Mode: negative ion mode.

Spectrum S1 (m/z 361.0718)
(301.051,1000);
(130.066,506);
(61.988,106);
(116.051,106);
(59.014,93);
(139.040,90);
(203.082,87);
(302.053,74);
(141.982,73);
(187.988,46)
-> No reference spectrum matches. Tentative formulas, best first: C13H17N2O8S- (score 0.08, explains 80%). Precursor loses C2H4O2 to 301.051. Low-mass fragments fit 139.040 C7H7O3-, 130.066 C9H8N-, 116.051 C8H6N-, 59.014 C2H3O2-. CE 27.5.

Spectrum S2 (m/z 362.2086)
(362.209,1000) = precursor;
(164.072,530) = C9H10NO2- (C10H18N2O2 lost);
(214.156,394) = C10H20N3O2- (C9H8O2 lost);
(287.104,249);
(115.088,210) = C5H11N2O-;
(147.045,206) = C9H7O2-;
(331.093,108);
(197.129,87) = C10H17N2O2- (C9H11NO2 lost);
(164.035,85) = C8H6NO3- (C11H22N2O lost);
(219.150,75) = C13H19N2O- (C6H9NO3 lost)
-> [M-H]- of C19H29N3O4; a weak lead is Val-Val-Phe, CC(C)C(N)C(=O)NC(C(=O)NC(Cc1ccccc1)C(=O)O)C(C)C or something close to it. Class: Polypeptides. Confidence 0.57. CE 27.5.
Structure candidates for C19H29N3O4 [M-H]-, most likely first: Val-Val-Phe, CC(C)C(N)C(=O)NC(C(=O)NC(Cc1ccccc1)C(=O)O)C(C)C (0.57); none of these (0.43)

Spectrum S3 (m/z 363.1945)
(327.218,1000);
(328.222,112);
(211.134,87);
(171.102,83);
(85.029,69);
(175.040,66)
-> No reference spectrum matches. No confident formula. Precursor loses HCl to 327.218. Low-mass fragments fit 85.029 C4H5O2-. CE 27.5.

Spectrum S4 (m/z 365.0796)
(165.056,1000) = C9H9O3-;
(147.045,330) = C9H7O2-;
(135.045,296) = C8H7O2-;
(299.093,78) = C17H15O5- (CH3ClO lost);
(164.048,74);
(163.040,54) = C9H7O3-;
(129.035,49) = C9H5O-;
(311.094,47) = C18H15O5- (H3ClO lost);
(166.058,40);
(59.014,37)
-> [M+Cl]- of C18H18O6; best candidate, uncertain: Americanol A, OCC=Cc1ccc2c(c1)OC(CO)C(c1ccc(O)c(O)c1)O2. Class: Benzodioxanes. Confidence 0.58. CE 27.5.
Structure candidates for C18H18O6 [M+Cl]-, most likely first: Americanol A, OCC=Cc1ccc2c(c1)OC(CO)C(c1ccc(O)c(O)c1)O2 (0.58); Isoamericanol A, OCC=Cc1ccc2c(c1)OC(c1ccc(O)c(O)c1)C(CO)O2 (0.23); none of these (0.19)

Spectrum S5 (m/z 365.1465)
(188.083,1000) = C10H10N3O- (C6H11NO5 lost);
(145.077,980) = C9H9N2-;
(322.141,778) = C15H20N3O5- (HNCO lost);
(61.988,543);
(59.014,420) = C2H3O2-;
(214.098,375) = C12H12N3O- (C4H9NO5 lost);
(256.109,227) = C14H14N3O2- (C2H7NO4 lost);
(304.131,101) = C15H18N3O4- (CH3NO2 lost);
(71.014,94) = C3H3O2-;
(323.144,78)
-> Ion formula probably C16H21N4O6-. Confidence 0.58. CE 27.5.

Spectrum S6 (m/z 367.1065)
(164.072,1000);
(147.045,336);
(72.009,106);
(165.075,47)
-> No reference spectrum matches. Tentative formulas, best first: C16H20N2O6P- (score 0.68, explains 82%); C17H20ClN2O5- (score 0.10, explains 82%). Top candidate: [M-H]- of C16H21N2O6P. Assuming C16H20N2O6P-: fragments: 164.072 C9H10NO2-, 147.045 C9H7O2-, 72.009 C2H2NO2-. CE 27.5.

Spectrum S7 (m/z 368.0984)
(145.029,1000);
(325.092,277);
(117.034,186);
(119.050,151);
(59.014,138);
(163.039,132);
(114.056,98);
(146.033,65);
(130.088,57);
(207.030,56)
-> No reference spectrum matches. No confident formula. Precursor loses HNCO to 325.092. Low-mass fragments fit 130.088 C6H12NO2-, 117.034 C8H5O-, 114.056 C5H8NO2-, 59.014 C2H3O2-. CE 27.5.

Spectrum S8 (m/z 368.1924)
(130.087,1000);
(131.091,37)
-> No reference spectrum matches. Tentative formulas, best first: C15H30NO9- (score 0.79, explains 65%). Low-mass fragments fit 130.087 C6H12NO2-. CE 27.5.

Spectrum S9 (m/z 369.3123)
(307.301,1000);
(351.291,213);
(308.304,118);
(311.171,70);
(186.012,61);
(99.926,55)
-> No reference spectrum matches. Tentative formulas, best first: C21H41N2O3- (score 0.28, explains 39%). CE 27.5.

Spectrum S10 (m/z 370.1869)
(61.988,1000);
(121.030,94) = C7H5O2-
-> Ion formula probably C18H28NO7-. Confidence 0.85. CE 27.5.

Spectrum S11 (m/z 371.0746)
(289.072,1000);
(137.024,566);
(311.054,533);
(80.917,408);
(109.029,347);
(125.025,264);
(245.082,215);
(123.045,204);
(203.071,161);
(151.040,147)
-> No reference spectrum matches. No confident formula. Precursor loses C2H4O2 to 311.054. Low-mass fragments fit 125.025 C6H5O3-, 123.045 C7H7O2-, 109.029 C6H5O2-. CE 27.5.

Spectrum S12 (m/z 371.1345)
(209.082,1000) = C11H13O4- (C6H10O5 lost);
(165.092,389) = C10H13O2-;
(371.134,229) = precursor;
(191.071,184) = C11H11O3- (C6H12O6 lost);
(108.022,103) = C6H4O2-•;
(210.085,72);
(164.084,66);
(163.076,36);
(111.045,34);
(147.082,34)
-> [M-H]- of C17H24O9; a weak lead is 1-[(3-methylbutanoyl)phloroglucinyl]-glucopyranoside, CC(C)CC(=O)c1c(O)cc(O)cc1OC1OC(CO)C(O)C(O)C1O or something close to it. Confidence 0.51. CE 27.5.
Structure candidates for C17H24O9 [M-H]-, most likely first: 1-[(pentanoyl)-phloroglucinyl]-glucopyranoside, CCCCC(=O)c1c(O)cc(O)cc1OC1OC(CO)C(O)C(O)C1O (0.06); 1-[(3-methylbutanoyl)phloroglucinyl]-glucopyranoside, CC(C)CC(=O)c1c(O)cc(O)cc1OC1OC(CO)C(O)C(O)C1O (0.04); none of these (0.90)

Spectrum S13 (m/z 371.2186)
(371.218,1000) = precursor;
(83.050,471) = C5H7O-;
(243.171,295) = C12H23N2O3- (*NCCCCCCNC(=O)CCCCC(=O)O);
(100.077,129) = C5H10NO-;
(81.035,124) = C5H5O-;
(225.161,104) = C12H21N2O2- (C6H10O4 lost);
(199.181,86) = C11H23N2O- (C7H8O5 lost);
(353.208,79) = C18H29N2O5- (H2O lost);
(244.175,26);
(269.151,26) = C13H21N2O4- (*C(=O)NCCCCCCNC(=O)CCCCC(=O)O)
-> Likely O=C(O)CCCCC(=O)NCCCCCCNC(=O)CCCCC(=O)O (C18H32N2O6, [M-H]-). Confidence 0.78. CE 27.5.
Structure candidates for C18H32N2O6 [M-H]-, most likely first: O=C(O)CCCCC(=O)NCCCCCCNC(=O)CCCCC(=O)O (0.78); none of these (0.22)

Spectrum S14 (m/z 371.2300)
(191.035,1000) = C10H7O4- (C7H24N4O lost);
(371.230,826) = precursor;
(176.012,692);
(127.051,400) = C5H7N2O2-;
(145.062,382) = C5H9N2O3-;
(196.146,267) = C10H18N3O- (C7H13NO4 lost);
(128.035,260) = C5H6NO3-;
(209.046,222);
(88.040,215) = C3H6NO2-;
(225.161,208) = C12H21N2O2- (C5H10N2O3 lost)
-> Ion formula probably C17H31N4O5-. Confidence 0.57. CE 27.5.
Structure candidates for C17H32N4O5 [M-H]-, most likely first: Leu-Ile-Gln, CCC(C)C(NC(=O)C(N)CC(C)C)C(=O)NC(CCC(N)=O)C(=O)O (0.05); Ile-Ile-Gln, CCC(C)C(N)C(=O)NC(C(=O)NC(CCC(N)=O)C(=O)O)C(C)CC (0.05); Leu-Leu-Gln, CC(C)CC(N)C(=O)NC(CC(C)C)C(=O)NC(CCC(N)=O)C(=O)O (0.05); Ile-Leu-Gln, CCC(C)C(N)C(=O)NC(CC(C)C)C(=O)NC(CCC(N)=O)C(=O)O (0.03); none of these (0.82)

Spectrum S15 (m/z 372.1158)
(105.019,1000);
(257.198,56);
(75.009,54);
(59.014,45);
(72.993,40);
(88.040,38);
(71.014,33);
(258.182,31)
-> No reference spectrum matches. No confident formula. Low-mass fragments fit 105.019 C3H5O4-, 75.009 C2H3O3-. CE 27.5.

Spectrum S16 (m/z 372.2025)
(61.988,1000);
(162.839,125);
(59.014,81) = C2H3O2-;
(369.956,43);
(153.816,41);
(210.162,41);
(55.898,36)
-> Ion formula probably C18H30NO7-. Confidence 0.78. CE 27.5.

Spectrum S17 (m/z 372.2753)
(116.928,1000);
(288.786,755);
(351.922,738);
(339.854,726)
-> Ion formula probably C20H38NO5-. Much of the strong signal is not assigned to this ion. CE 27.5.

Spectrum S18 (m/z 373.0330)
(337.056,1000) = C15H13O9- (HCl lost);
(149.061,949) = C9H9O2-;
(237.040,437) = C11H9O6- (C4H5ClO3 lost);
(128.035,395);
(219.030,327) = C11H7O5- (C4H7ClO4 lost);
(277.035,327) = C13H9O7- (C2H5ClO2 lost);
(161.024,299) = C9H5O3-;
(177.019,284) = C9H5O4- (C6H9ClO5 lost);
(115.004,275) = C4H3O4-;
(59.014,261) = C2H3O2-
-> Ion C15H14ClO9-, likely [M+Cl]- of C15H14O9; structure open. Confidence 0.77. CE 27.5.
Structure candidates for C15H14O9 [M+Cl]-, most likely first: O=C1CC(c2ccc(O)c(O)c2)C2(O1)C(=O)OC1C(O)COC12O (in silico) (0.07); O=C1CC(c2cc(O)cc(O)c2)C2(O1)C(=O)OC1C(O)COC12O (0.06); O=C1CC(c2ccc(O)c(O)c2)C2(O1)C(=O)OC(C(O)CO)C2=O (in silico) (0.04); none of these (0.83)

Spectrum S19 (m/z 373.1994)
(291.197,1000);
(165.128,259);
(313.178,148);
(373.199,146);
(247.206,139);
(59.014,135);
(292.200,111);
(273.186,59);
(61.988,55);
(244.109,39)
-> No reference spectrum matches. No confident formula. Precursor loses C2H4O2 to 313.178. Low-mass fragments fit 165.128 C11H17O-, 59.014 C2H3O2-. CE 27.5.

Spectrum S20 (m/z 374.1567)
(243.062,1000) = C9H11N2O6- (C6H13NO2 lost);
(130.087,695) = C6H12NO2-;
(110.025,416) = C5H4NO2-;
(200.056,194) = C8H10NO5- (C7H14N2O3 lost);
(111.020,159) = C4H3N2O2-;
(217.003,117);
(82.030,100) = C4H4NO-;
(59.014,92) = C2H3O2-;
(152.035,74) = C7H6NO3-;
(244.066,65)
-> Ion formula probably C15H24N3O8-. Confidence 0.51. CE 27.5.

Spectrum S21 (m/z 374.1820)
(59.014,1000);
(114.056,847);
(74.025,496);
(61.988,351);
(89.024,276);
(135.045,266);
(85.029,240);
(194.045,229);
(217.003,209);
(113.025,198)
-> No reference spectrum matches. Tentative formulas, best first: C17H28NO8- (score 0.80, explains 75%). Assuming C17H28NO8-: fragments: 194.045 C9H8NO4-, 135.045 C8H7O2-, 114.056 C5H8NO2-, 113.025 C5H5O3-, 89.024 C3H5O3-, 85.029 C4H5O2-, 74.025 C2H4NO2-, 59.014 C2H3O2-. CE 27.5.

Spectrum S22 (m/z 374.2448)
(374.245,1000) = precursor;
(232.109,107) = C12H14N3O2- (C9H18O lost);
(217.003,31);
(290.187,26) = C16H24N3O2- (C5H8O lost);
(61.988,24);
(59.014,23) = C2H3O2-;
(289.179,17) = C16H23N3O2-•;
(316.165,16);
(358.214,13) = C20H28N3O3- (CH4 lost);
(101.061,10) = C5H9O2-
-> Ion formula probably C21H32N3O3-. Class: Benzene and substituted derivatives. Confidence 0.80. CE 27.5.

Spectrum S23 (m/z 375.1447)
(149.024,1000) = C8H5O3-;
(327.124,907) = C19H19O5- (CH4O2 lost);
(165.056,677) = C9H9O3-;
(150.032,676) = C8H6O3-•;
(195.066,330) = C10H11O4- (C10H12O3 lost);
(312.100,283) = C18H16O5-•;
(217.003,212);
(164.048,187) = C9H8O3-•;
(59.014,155) = C2H3O2-;
(121.029,146) = C7H5O2-
-> [M-H]- of C20H24O7; best candidate, uncertain: COc1cc(C(O)C(CO)Oc2ccc(C=CCO)cc2OC)ccc1O. Confidence 0.52. CE 27.5.
Structure candidates for C20H24O7 [M-H]-, most likely first: COc1cc(C(O)C(CO)Oc2ccc(C=CCO)cc2OC)ccc1O (0.52); COc1cc(C=CCO)ccc1Oc1ccc(C(O)C(O)CO)cc1OC (0.05); COc1cc(C(O)C(CO)Oc2cccc(OC)c2C=CCO)ccc1O (0.05); none of these (0.38)

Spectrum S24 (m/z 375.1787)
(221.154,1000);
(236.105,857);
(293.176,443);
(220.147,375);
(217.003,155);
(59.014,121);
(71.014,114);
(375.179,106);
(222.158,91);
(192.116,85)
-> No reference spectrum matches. No confident formula. Low-mass fragments fit 71.014 C3H3O2-, 59.014 C2H3O2-. CE 27.5.

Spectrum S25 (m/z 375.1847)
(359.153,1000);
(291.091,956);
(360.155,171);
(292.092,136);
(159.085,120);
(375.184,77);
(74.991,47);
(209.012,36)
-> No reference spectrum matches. Tentative formulas, best first: C18H31O6S- (score 0.33, explains 71%). CE 27.5.

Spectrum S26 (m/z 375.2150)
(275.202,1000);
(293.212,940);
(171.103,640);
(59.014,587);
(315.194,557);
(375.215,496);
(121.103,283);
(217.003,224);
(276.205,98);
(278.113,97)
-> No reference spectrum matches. No confident formula. Precursor loses C2H4O2 to 315.194. Low-mass fragments fit 171.103 C9H15O3-, 121.103 C9H13-, 59.014 C2H3O2-. CE 27.5.

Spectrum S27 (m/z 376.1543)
(341.117,1000) = C15H21N2O5S- (H2O + NH3 lost);
(358.144,513) = C15H24N3O5S- (H2O lost);
(59.014,408) = C2H3O2-;
(148.044,290) = C5H10NO2S-;
(135.045,248) = C8H7O2-;
(166.087,237) = C9H12NO2-;
(96.009,187) = C4H2NO2-;
(376.153,159) = precursor;
(113.036,109) = C4H5N2O2-;
(342.120,92)
-> Ion formula probably C15H26N3O6S-. Confidence 0.59. CE 27.5.
Structure candidates for C15H27N3O6S [M-H]-, most likely first: Asp-Ile-Met, CCC(C)C(NC(=O)C(N)CC(=O)O)C(=O)NC(CCSC)C(=O)O (0.15); Asp-Met-Ile, CCC(C)C(NC(=O)C(CCSC)NC(=O)C(N)CC(=O)O)C(=O)O (0.14); Asp-Met-Leu, CSCCC(NC(=O)C(N)CC(=O)O)C(=O)NC(CC(C)C)C(=O)O (0.08); Asp-Leu-Met, CSCCC(NC(=O)C(CC(C)C)NC(=O)C(N)CC(=O)O)C(=O)O (0.06); none of these (0.57)

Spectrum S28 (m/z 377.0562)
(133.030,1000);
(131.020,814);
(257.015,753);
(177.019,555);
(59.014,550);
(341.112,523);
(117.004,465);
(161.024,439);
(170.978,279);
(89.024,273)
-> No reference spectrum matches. No confident formula. Low-mass fragments fit 89.024 C3H5O3-, 59.014 C2H3O2-. Possible markers: 89.024 (lactate). CE 27.5.

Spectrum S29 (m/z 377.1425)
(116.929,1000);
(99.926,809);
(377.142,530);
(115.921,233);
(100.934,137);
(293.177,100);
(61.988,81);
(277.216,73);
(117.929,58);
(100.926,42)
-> Likely iron adduct ion: FeC16H32NO3Cl-. Confidence 0.59. CE 27.5.

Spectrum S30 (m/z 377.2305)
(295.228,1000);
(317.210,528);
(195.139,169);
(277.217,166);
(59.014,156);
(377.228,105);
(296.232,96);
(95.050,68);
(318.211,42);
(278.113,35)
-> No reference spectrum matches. No confident formula. Precursor loses C2H4O2 to 317.210. Low-mass fragments fit 95.050 C6H7O-, 59.014 C2H3O2-. CE 27.5.

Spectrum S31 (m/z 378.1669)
(343.130,1000) = C18H19N2O5- (H2O + NH3 lost);
(360.156,471) = C18H22N3O5- (H2O lost);
(164.072,469) = C9H10NO2-;
(152.072,324) = C8H10NO2-;
(378.166,273) = precursor;
(147.045,204) = C9H7O2-;
(217.108,149) = C10H17O5- (C8H7N3O lost);
(113.036,130) = C4H5N2O2-;
(151.088,130) = C8H11N2O-;
(115.088,129) = C5H11N2O-
-> [M-H]- of C18H25N3O6; a weak lead is Asp-Val-Phe, CC(C)C(NC(=O)C(N)CC(=O)O)C(=O)NC(Cc1ccccc1)C(=O)O or something close to it. Class: Polypeptides. Confidence 0.65. CE 27.5.
Structure candidates for C18H25N3O6 [M-H]-, most likely first: Asp-Val-Phe, CC(C)C(NC(=O)C(N)CC(=O)O)C(=O)NC(Cc1ccccc1)C(=O)O (0.65); none of these (0.35)

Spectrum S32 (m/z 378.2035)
(378.203,1000) = precursor;
(186.125,448) = C8H16N3O2- (C11H12O3 lost);
(164.072,446) = C9H10NO2-;
(334.177,341) = C17H24N3O4- (C2H4O lost);
(130.087,284) = C6H12NO2-;
(73.041,238) = C2H5N2O-;
(147.045,169) = C9H7O2-;
(129.103,132) = C6H13N2O-;
(233.166,111) = C14H21N2O- (C5H7NO4 lost);
(216.139,92) = C14H18NO- (C5H10N2O4 lost)
-> [M-H]- of C19H29N3O5; a weak lead is Thr-Leu-Phe, CC(C)CC(NC(=O)C(N)C(C)O)C(=O)NC(Cc1ccccc1)C(=O)O or something close to it. Class: Polypeptides. Confidence 0.50. CE 27.5.

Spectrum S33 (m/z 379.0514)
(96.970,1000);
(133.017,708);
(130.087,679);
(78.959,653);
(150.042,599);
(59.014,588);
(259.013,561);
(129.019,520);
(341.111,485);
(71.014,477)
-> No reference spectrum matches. No confident formula. Low-mass fragments fit 130.087 C6H12NO2-, 129.019 C5H5O4-, 71.014 C3H3O2-, 59.014 C2H3O2-. CE 27.5.

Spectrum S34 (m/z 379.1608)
(59.014,1000) = C2H3O2-;
(89.024,1000) = C3H5O3-;
(71.014,625) = C3H3O2-;
(149.046,468) = C5H9O5-;
(379.161,433) = precursor;
(101.024,374) = C4H5O3-;
(99.009,211) = C4H3O3-;
(119.035,199) = C4H7O4-;
(113.025,176) = C5H5O3-;
(73.029,166) = C3H5O2-
-> [M-H]- of C16H28O10; a weak lead is 3-Methyl-3-butenyl apiosyl-(1->6)-glucoside, C=C(C)CCOC1OC(COC2OCC(O)(CO)C2O)C(O)C(O)C1O or something close to it. Class: Fatty Acyls. Confidence 0.51. CE 27.5.
Structure candidates for C16H28O10 [M-H]-, most likely first: 3-Methyl-3-butenyl apiosyl-(1->6)-glucoside, C=C(C)CCOC1OC(COC2OCC(O)(CO)C2O)C(O)C(O)C1O (0.10); none of these (0.90)

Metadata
Source given for the study: Pinellia ternata
MS platform: Q Exactive
Dataset: Reference metabolome of Pinellia ternata, several tissues, redundant spectra removed
